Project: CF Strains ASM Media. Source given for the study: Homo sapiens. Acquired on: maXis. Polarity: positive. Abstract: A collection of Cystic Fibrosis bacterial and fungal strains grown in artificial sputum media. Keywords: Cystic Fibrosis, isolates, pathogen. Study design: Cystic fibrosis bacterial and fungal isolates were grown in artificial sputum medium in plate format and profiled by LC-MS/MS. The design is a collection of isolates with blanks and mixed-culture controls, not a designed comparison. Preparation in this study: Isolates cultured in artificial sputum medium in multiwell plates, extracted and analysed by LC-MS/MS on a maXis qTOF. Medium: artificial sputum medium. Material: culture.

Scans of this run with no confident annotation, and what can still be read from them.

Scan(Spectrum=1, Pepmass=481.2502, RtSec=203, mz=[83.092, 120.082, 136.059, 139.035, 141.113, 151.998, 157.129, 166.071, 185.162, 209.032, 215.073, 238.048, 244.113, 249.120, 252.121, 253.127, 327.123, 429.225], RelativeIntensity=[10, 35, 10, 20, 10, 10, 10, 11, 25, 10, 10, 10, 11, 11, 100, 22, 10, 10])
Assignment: Formula: undetermined. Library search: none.

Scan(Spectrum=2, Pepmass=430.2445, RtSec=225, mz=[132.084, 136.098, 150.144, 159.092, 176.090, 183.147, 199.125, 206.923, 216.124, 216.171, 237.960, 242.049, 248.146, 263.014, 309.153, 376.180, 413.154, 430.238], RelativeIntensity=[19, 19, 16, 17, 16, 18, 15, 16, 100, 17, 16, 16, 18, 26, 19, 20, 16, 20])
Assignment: Tentative composition C21H36NO8+. This scan alone may not settle the call. Much of the strong signal is not assigned to this ion.

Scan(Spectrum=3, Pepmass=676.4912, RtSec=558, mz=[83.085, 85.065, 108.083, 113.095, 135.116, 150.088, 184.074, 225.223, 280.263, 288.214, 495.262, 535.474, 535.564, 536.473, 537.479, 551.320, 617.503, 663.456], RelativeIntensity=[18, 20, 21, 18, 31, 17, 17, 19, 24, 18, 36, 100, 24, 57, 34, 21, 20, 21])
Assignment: Tentative composition C36H71NO8P+. Estimated probability 0.84.
Peak formulas, by exact mass: 83.085 C6H11+; 85.065 C5H9O+; 113.095 C7H13O+; 135.116 C10H15+; 184.074 C5H15NO4P+; 225.223 C15H29O+; 280.263 C18H34NO+; 535.474 C34H63O4+

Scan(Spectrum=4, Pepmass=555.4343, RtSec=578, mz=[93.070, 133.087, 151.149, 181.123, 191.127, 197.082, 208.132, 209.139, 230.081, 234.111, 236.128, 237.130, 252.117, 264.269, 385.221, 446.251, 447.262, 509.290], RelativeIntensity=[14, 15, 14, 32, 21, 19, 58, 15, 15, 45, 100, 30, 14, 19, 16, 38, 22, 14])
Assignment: Low-mass fragments fit 151.149 C11H19+. Formula: undetermined. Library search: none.

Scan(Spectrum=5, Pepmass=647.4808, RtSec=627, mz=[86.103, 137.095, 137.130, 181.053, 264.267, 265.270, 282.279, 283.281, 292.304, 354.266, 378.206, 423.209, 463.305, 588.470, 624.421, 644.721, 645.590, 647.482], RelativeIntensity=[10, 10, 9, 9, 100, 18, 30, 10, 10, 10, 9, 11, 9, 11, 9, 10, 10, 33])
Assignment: Formula: undetermined. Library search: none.

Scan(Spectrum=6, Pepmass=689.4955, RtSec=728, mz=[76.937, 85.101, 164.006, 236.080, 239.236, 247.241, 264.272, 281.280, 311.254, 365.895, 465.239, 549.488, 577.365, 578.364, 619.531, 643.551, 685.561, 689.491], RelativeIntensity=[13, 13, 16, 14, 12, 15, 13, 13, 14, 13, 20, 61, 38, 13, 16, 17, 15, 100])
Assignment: Low-mass fragments fit 85.101 C6H13+. Formula: undetermined. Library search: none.

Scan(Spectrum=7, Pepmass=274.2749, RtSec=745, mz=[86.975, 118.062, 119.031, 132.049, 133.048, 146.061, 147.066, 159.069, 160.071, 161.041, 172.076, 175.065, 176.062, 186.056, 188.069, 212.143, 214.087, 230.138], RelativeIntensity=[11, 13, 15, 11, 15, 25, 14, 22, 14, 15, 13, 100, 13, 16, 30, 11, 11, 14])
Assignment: Tentative composition C16H36NO2+. Much of the strong signal is not assigned to this ion.

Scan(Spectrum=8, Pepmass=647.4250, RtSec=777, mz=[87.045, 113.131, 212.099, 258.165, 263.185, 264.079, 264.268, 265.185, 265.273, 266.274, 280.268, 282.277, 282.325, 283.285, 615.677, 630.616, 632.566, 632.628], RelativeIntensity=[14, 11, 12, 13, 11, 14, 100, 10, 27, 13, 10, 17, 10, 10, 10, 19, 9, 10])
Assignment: Low-mass fragments fit 113.131 C8H17+, 87.045 C4H7O2+. Formula: undetermined. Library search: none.
